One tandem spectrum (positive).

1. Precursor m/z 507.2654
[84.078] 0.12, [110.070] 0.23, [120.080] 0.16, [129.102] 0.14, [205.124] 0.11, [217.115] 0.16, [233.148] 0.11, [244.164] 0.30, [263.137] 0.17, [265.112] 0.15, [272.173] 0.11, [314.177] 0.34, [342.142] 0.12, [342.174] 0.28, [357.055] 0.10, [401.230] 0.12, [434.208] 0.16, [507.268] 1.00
By mass alone: 120.080 C8H10N+. Formula: undetermined. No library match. Retention 2.3 min.

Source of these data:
Species named by the depositors: Homo sapiens
MS platform: maXis
Study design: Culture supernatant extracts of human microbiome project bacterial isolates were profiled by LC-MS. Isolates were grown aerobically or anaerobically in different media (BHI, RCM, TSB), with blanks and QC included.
Sample metadata: method: C18 reverse phase, positive ESI, maXis Impact HD; strain: Prevotella sp. F0108; setting: anaerobic; material: culture supernatant; extract: SPE, 100% methanol elution; medium: tryptic soy broth
Dataset: HMP cultures full set
Tags: bacteria, cultures, gut
Repository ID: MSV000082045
